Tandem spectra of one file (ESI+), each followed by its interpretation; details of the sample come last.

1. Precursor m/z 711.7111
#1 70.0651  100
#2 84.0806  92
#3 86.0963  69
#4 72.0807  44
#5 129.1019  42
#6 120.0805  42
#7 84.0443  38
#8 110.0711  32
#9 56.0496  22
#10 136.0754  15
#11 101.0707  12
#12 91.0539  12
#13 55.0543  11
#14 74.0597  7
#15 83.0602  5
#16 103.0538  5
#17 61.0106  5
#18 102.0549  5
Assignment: Small ions: 136.0754 C8H10NO+, 129.1019 C6H13N2O+, 120.0805 C8H10N+, 110.0711 C5H8N3+, 103.0538 C8H7+, 101.0707 C4H9N2O+, 91.0539 C7H7+, 86.0963 C5H12N+, 84.0806 C5H10N+, 84.0443 C4H6NO+, 83.0602 C4H7N2+, 74.0597 C3H8NO+, 72.0807 C4H10N+, 70.0651 C4H8N+, 56.0496 C3H6N+, 55.0543 C4H7+. Formula candidates: C48H91N2O+ (89% of fragment height). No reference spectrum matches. Retention 5.8 min.

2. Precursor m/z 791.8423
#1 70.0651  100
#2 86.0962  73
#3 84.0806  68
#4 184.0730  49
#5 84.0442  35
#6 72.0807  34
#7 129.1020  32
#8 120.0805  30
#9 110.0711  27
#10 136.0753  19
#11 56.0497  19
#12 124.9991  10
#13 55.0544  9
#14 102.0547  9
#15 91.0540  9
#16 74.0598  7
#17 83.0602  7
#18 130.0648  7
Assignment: Small ions: 136.0753 C8H10NO+, 130.0648 C9H8N+, 129.1020 C6H13N2O+, 120.0805 C8H10N+, 110.0711 C5H8N3+, 102.0547 C4H8NO2+, 91.0540 C7H7+, 86.0962 C5H12N+, 84.0806 C5H10N+, 84.0442 C4H6NO+, 83.0602 C4H7N2+, 74.0598 C3H8NO+, 72.0807 C4H10N+, 70.0651 C4H8N+, 56.0497 C3H6N+, 55.0544 C4H7+. Formula: undetermined. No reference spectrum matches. Retention 5.8 min.

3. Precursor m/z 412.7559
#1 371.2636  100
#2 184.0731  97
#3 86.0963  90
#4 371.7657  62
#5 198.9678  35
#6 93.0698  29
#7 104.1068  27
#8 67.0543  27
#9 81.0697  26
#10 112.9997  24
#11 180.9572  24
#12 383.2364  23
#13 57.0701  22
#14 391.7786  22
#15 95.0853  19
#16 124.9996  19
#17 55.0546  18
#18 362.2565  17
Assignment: Small ions: 104.1068 C5H14NO+, 95.0853 C7H11+, 93.0698 C7H9+, 86.0963 C5H12N+, 81.0697 C6H9+, 67.0543 C5H7+, 57.0701 C4H9+, 55.0546 C4H7+. Formula: undetermined. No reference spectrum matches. Retention 5.7 min.

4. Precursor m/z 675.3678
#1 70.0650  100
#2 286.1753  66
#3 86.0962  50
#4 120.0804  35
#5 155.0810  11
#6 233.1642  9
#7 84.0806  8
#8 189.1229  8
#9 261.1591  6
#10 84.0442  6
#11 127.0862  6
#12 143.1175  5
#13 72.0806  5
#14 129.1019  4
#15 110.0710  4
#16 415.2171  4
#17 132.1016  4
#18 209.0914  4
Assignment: Small ions: 155.0810 C7H11N2O2+, 143.1175 C7H15N2O+, 127.0862 C6H11N2O+, 120.0804 C8H10N+, 86.0962 C5H12N+, 84.0806 C5H10N+, 84.0442 C4H6NO+, 72.0806 C4H10N+, 70.0650 C4H8N+. Formula: undetermined. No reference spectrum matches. Retention 2.4 min.

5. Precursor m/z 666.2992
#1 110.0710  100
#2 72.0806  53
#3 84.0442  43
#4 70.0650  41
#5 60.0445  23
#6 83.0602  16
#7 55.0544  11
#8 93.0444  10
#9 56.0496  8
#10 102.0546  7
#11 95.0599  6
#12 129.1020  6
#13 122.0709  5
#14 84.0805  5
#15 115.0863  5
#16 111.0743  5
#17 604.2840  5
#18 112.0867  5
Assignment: Small ions: 129.1020 C6H13N2O+, 122.0709 C6H8N3+, 115.0863 C5H11N2O+, 110.0710 C5H8N3+, 102.0546 C4H8NO2+, 95.0599 C5H7N2+, 93.0444 C5H5N2+, 84.0805 C5H10N+, 84.0442 C4H6NO+, 83.0602 C4H7N2+, 72.0806 C4H10N+, 70.0650 C4H8N+, 60.0445 C2H6NO+, 56.0496 C3H6N+, 55.0544 C4H7+. Formula: undetermined. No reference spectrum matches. Retention 2.0 min.

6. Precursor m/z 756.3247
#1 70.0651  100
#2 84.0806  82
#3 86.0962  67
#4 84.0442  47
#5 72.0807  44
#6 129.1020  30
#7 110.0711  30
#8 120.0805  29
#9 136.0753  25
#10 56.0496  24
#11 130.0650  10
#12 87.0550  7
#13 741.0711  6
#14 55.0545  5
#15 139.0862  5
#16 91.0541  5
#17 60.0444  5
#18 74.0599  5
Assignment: Small ions: 139.0862 C7H11N2O+, 136.0753 C8H10NO+, 130.0650 C9H8N+, 129.1020 C6H13N2O+, 120.0805 C8H10N+, 110.0711 C5H8N3+, 91.0541 C7H7+, 87.0550 C3H7N2O+, 86.0962 C5H12N+, 84.0806 C5H10N+, 84.0442 C4H6NO+, 74.0599 C3H8NO+, 72.0807 C4H10N+, 70.0651 C4H8N+, 60.0444 C2H6NO+, 56.0496 C3H6N+, 55.0545 C4H7+. Formula: undetermined. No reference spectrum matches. Retention 6.1 min.

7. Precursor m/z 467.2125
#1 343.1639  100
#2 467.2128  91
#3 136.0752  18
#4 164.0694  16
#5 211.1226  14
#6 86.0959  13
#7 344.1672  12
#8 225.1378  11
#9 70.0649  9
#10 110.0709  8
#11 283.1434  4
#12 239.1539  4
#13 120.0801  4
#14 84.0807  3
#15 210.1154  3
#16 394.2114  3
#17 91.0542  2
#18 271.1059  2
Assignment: Ion formula probably C24H32N2NaO6+. Another ion of the same compound would help confirm this. (p = 0.65). Retention 2.4 min.
Peak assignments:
467.2128: C24H32N2NaO6+ precursor
343.1639: C19H23N2O4+ (C5H9NaO2 lost)
283.1434: C17H19N2O2+ (C7H13NaO4 lost)
225.1378: C15H17N2+
211.1226: C14H15N2+
164.0694: C9H10NO2+
136.0752: C8H10NO+
86.0959: C5H12N+
70.0649: C4H8N+

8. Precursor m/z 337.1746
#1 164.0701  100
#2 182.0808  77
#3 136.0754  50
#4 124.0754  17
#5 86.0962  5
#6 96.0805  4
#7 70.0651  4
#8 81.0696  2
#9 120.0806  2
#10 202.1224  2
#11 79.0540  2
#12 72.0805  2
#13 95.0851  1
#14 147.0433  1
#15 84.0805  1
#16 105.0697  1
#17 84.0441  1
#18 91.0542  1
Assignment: Ion formula probably C17H25N2O5+. Another ion of the same compound would help confirm this. (p = 0.70). Retention 2.4 min.
Peak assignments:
182.0808: C9H12NO3+ (C8H13NO2 lost)
164.0701: C9H10NO2+ (C8H15NO3 lost)
136.0754: C8H10NO+
124.0754: C7H10NO+
86.0962: C5H12N+

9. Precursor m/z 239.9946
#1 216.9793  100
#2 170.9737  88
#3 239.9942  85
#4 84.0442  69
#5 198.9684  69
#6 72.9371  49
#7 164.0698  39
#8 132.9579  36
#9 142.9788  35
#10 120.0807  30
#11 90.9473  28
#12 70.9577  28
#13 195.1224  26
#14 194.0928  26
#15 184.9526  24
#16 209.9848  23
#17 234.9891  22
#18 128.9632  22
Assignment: Likely inorganic or metal-containing ion. (p = 0.80). Retention 7.5 min.

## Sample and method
Species: Mus musculus
Acquired on: Q Exactive
Study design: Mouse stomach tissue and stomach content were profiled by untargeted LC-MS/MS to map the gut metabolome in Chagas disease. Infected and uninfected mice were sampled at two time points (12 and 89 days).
Time: 12 days
Method: C8 reverse phase, positive ESI, Q Exactive Plus, ddMS2
Material: stomach tissue
Health: Chagas disease (infected)
Stomach position: right
Title: Mice GIMap Stomach Positive
